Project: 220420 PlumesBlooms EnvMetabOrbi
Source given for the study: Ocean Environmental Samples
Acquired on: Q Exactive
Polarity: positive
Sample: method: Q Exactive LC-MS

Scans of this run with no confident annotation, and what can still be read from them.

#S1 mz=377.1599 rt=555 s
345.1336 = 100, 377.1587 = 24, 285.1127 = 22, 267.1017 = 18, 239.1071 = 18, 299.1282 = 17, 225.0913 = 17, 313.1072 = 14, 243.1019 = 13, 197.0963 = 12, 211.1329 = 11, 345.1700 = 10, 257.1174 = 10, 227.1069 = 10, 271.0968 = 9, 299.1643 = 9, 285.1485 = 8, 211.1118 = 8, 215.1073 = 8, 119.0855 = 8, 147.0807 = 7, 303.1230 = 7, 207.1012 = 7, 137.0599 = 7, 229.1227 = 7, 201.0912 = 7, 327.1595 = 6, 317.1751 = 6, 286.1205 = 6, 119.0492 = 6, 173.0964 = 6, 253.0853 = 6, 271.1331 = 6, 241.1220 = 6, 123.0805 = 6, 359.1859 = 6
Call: C20H25O7+; most likely C20H24O7 as [M+H]+. No structure assigned. (p = 0.90).
Peak formulas, by exact mass: 377.1587: C20H25O7+ precursor; 345.1336: C19H21O6+ (CH4O lost); 313.1072: C18H17O5+ (C2H8O2 lost); 303.1230: C17H19O5+ (C3H6O2 lost); 299.1643: C19H23O3+ (CH2O4 lost); 299.1282: C18H19O4+ (C2H6O3 lost); 285.1485: C18H21O3+ (C2H4O4 lost); 285.1127: C17H17O4+ (C3H8O3 lost); 271.1331: C17H19O3+; 271.0968: C16H15O4+; 267.1017: C17H15O3+; 257.1174: C16H17O3+; 243.1019: C15H15O3+; 241.1220: C16H17O2+; 239.1071: C16H15O2+; 229.1227: C15H17O2+; 227.1069: C15H15O2+; 225.0913: C15H13O2+; 215.1073: C14H15O2+; 211.1329: C12H19O3+; 211.1118: C15H15O+; 207.1012: C12H15O3+; 201.0912: C13H13O2+; 197.0963: C14H13O+; 173.0964: C12H13O+; 147.0807: C10H11O+; 137.0599: C8H9O2+; 123.0805: C8H11O+; 119.0855: C9H11+; 119.0492: C8H7O+

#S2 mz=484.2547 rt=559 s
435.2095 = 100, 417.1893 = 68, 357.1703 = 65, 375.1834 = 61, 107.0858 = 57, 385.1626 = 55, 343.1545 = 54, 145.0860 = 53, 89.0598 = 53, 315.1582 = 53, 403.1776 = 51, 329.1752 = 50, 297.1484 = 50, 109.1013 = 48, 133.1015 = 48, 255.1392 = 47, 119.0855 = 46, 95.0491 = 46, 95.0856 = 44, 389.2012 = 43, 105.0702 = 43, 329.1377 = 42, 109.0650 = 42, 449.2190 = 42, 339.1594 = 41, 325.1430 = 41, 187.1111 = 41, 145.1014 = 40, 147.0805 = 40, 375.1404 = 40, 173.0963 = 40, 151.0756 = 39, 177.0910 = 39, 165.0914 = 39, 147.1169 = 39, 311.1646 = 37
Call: C24H38NO9+; most likely C24H34O9 as [M+NH4]+. No structure assigned. (p = 0.94).
Peak formulas, by exact mass: 357.1703: C21H25O5+; 339.1594: C21H23O4+; 187.1111: C13H15O+; 177.0910: C11H13O2+; 173.0963: C12H13O+; 165.0914: C10H13O2+; 151.0756: C9H11O2+; 147.1169: C11H15+; 147.0805: C10H11O+; 145.1014: C11H13+; 145.0860: C7H13O3+; 133.1015: C10H13+; 119.0855: C9H11+; 109.1013: C8H13+; 109.0650: C7H9O+; 107.0858: C8H11+; 105.0702: C8H9+; 95.0856: C7H11+; 95.0491: C6H7O+; 89.0598: C4H9O2+

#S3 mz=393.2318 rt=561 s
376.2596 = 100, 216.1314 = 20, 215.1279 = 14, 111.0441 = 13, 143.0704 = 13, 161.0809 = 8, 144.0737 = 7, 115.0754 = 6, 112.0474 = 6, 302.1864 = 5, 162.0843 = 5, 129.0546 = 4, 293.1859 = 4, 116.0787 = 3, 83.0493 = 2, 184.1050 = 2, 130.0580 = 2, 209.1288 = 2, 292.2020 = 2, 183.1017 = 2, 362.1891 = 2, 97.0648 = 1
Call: Ion formula C18H34NO8+; adduct and structure open. The selected precursor is its M+1 isotope peak.

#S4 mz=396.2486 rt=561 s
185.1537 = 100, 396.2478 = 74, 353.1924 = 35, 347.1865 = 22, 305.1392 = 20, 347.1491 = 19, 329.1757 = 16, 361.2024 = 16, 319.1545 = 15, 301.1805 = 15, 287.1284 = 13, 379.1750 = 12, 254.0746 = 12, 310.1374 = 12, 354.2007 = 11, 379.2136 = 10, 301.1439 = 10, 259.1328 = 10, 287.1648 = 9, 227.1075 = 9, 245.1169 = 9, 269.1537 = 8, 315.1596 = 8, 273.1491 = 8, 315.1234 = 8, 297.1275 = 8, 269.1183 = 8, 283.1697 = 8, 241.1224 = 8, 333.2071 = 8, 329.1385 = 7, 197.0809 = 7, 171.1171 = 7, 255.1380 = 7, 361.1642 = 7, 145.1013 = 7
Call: Neutral losses: C3H6 to 354.2007. Low-mass fragments fit 171.1171 C13H15+, 145.1013 C11H13+.

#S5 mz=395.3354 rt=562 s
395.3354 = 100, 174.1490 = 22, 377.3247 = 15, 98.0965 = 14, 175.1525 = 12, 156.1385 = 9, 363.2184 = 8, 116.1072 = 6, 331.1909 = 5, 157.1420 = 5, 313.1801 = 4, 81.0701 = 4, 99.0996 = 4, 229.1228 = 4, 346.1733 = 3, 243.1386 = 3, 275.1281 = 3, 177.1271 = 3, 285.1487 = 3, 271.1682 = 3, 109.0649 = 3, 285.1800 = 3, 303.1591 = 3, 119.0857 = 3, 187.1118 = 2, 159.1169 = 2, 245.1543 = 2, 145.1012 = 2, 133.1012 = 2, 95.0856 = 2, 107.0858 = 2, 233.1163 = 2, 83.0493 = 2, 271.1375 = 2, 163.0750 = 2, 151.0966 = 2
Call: Ion formula probably C24H44NO3+. The selected precursor is its M+1 isotope peak.

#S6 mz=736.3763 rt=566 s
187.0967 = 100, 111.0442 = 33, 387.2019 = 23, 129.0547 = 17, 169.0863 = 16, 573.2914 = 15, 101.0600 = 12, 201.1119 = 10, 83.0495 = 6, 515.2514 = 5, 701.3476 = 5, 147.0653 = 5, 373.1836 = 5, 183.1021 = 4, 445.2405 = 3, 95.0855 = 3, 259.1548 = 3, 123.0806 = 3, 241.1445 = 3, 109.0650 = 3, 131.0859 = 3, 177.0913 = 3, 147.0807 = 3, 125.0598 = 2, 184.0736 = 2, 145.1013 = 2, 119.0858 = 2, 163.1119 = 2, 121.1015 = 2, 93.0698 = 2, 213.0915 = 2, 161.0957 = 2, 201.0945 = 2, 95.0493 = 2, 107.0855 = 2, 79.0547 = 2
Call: C34H58NO16+; most likely C34H54O16 as [M+NH4]+. No structure assigned. Likely class: Carboxylic acids and derivatives. (p = 0.88).
Peak formulas, by exact mass: 573.2914: C28H45O12+; 387.2019: C19H31O8+; 201.1119: C10H17O4+; 187.0967: C9H15O4+; 169.0863: C9H13O3+; 147.0653: C6H11O4+; 129.0547: C6H9O3+; 111.0442: C6H7O2+; 101.0600: C5H9O2+; 83.0495: C5H7O+

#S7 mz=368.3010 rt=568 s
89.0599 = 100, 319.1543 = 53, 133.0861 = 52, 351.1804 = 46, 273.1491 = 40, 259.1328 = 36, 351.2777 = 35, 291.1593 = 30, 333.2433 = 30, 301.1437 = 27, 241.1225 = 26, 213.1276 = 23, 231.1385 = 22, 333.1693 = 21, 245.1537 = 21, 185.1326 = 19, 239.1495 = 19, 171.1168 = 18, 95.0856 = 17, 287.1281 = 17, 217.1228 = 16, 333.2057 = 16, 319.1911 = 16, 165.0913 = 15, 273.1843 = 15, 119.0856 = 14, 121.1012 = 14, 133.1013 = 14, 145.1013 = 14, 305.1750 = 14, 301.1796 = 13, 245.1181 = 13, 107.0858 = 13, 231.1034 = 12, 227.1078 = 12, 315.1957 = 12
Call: C18H42NO6+; most likely C18H38O6 as [M+NH4]+. No structure assigned.

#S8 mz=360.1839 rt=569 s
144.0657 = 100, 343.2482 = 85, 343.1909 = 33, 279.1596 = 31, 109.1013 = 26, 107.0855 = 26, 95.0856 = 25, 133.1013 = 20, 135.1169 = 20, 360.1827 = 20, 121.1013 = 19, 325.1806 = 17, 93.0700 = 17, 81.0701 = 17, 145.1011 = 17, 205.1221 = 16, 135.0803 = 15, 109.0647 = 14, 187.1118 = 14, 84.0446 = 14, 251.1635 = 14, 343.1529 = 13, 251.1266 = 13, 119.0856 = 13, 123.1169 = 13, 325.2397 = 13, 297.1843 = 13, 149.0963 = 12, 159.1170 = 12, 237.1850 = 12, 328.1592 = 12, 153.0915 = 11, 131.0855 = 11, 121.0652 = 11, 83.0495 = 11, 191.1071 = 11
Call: Ion formula probably C17H30NO5S+. (p = 0.50).
Peak formulas, by exact mass: 360.1827: C17H30NO5S+ precursor; 279.1596: C16H23O4+ (CH7NOS lost); 251.1635: C15H23O3+; 237.1850: C15H25O2+; 205.1221: C13H17O2+; 191.1071: C12H15O2+; 187.1118: C13H15O+; 159.1170: C12H15+; 153.0915: C9H13O2+; 149.0963: C10H13O+; 145.1011: C11H13+; 144.0657: C6H10NO3+; 135.1169: C10H15+; 135.0803: C9H11O+; 133.1013: C10H13+; 131.0855: C10H11+; 123.1169: C9H15+; 121.1013: C9H13+; 121.0652: C8H9O+; 119.0856: C9H11+; 109.1013: C8H13+; 109.0647: C7H9O+; 107.0855: C8H11+; 95.0856: C7H11+; 93.0700: C7H9+; 84.0446: C4H6NO+; 83.0495: C5H7O+; 81.0701: C6H9+
